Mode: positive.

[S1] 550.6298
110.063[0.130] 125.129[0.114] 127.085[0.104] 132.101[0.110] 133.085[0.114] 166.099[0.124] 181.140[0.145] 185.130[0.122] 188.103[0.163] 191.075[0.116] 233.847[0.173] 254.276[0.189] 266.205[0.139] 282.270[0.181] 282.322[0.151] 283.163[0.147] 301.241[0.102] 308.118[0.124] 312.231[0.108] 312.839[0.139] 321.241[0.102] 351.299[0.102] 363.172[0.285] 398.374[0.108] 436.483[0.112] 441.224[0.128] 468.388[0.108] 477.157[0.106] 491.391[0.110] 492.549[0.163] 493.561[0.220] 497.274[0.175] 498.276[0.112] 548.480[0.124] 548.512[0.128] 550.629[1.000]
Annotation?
Best ion formula, uncertain: C38H80N+. Much of the strong signal is not assigned to this ion. Elutes at 9.6 min.

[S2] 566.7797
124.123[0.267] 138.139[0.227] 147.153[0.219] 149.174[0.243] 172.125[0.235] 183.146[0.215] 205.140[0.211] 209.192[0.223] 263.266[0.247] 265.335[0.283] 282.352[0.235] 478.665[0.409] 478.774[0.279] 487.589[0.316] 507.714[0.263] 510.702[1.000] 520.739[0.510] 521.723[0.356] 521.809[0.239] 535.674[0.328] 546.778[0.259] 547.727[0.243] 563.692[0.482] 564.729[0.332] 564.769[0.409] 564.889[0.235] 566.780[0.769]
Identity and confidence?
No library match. No formula scored well. Neutral losses: C2H7N to 521.723, C2H6O to 520.739. Elutes at 11.3 min.

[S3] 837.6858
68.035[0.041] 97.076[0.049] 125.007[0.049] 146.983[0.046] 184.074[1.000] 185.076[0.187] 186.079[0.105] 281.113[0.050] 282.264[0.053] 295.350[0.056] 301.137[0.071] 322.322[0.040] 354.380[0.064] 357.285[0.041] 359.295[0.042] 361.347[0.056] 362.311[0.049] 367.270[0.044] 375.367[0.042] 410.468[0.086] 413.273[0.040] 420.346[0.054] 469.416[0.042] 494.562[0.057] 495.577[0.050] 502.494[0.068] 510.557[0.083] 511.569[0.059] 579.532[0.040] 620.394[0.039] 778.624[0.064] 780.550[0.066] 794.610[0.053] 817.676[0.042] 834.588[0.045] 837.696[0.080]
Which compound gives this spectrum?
A weak lead: SM 44:4;O2, C49H93N2O6P, [M+H]+. Confidence 0.64. Elutes at 9.5 min.
Peaks: 494.562 C34H72N+ | 420.346 C26H46NO3+ | 367.270 C17H40N2O4P+ | 361.347 C25H45O+ | 359.295 C24H39O2+ | 184.074 C5H15NO4P+ | 97.076 C5H9N2+

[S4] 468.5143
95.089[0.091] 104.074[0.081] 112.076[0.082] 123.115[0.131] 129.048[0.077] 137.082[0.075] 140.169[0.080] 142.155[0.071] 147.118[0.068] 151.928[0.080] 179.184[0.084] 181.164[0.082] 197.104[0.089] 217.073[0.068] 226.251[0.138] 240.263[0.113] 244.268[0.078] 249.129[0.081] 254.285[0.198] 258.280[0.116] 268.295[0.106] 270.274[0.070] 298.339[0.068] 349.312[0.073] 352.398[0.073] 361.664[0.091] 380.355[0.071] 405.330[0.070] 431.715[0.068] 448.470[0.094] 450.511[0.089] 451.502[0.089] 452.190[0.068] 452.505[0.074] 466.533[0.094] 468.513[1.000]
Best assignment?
Best ion formula, uncertain: C31H66NO+. A better scan would help confirm this. Elutes at 9.8 min.

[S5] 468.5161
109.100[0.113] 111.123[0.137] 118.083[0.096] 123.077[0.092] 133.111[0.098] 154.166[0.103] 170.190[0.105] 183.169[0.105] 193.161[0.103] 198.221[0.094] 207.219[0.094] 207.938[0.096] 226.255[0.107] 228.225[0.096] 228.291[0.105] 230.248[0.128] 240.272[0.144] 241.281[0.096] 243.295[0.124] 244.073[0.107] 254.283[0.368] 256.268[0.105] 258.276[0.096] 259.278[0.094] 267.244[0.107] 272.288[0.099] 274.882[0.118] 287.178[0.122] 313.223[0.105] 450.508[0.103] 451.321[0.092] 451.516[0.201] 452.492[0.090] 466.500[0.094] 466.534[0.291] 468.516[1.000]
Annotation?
Best ion formula, uncertain: C31H66NO+. A better scan would help confirm this. Elutes at 10.0 min.

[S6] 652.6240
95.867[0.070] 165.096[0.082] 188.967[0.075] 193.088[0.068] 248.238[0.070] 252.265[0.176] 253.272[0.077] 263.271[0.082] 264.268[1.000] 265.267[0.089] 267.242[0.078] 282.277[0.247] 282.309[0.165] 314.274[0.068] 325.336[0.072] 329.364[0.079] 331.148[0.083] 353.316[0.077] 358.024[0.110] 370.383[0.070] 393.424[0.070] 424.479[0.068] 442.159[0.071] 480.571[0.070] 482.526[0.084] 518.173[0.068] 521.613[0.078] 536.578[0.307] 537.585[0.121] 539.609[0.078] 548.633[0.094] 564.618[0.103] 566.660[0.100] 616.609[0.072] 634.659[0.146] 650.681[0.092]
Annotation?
Probably Cer 41:1;O3, C41H81NO4, as [M+H]+. Confidence 0.74. Elutes at 12.8 min.
Peaks: 536.578 C36H74NO+ | 482.526 C32H68NO+ | 282.277 C18H36NO+ | 264.268 C18H34N+ | 248.238 C17H30N+

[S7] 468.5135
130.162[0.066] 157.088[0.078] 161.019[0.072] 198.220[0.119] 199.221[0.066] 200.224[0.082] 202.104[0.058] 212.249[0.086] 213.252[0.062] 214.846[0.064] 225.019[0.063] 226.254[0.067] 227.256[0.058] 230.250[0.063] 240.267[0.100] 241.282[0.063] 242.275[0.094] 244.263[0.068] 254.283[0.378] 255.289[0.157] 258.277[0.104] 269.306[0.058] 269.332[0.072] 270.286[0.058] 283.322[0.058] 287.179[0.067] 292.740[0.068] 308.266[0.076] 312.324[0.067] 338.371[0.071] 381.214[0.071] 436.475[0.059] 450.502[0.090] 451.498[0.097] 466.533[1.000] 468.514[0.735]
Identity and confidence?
Best ion formula, uncertain: C31H66NO+. A better scan would help confirm this. Elutes at 12.8 min.

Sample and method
Organism listed for the study: Pseudomonas aeruginosa group
Mass spectrometer: maXis
Sample: material: sputum culture in artificial CF medium; setting: pH 6.5
Project: WinCF pH Experiments
Keywords: cystic fibrosis
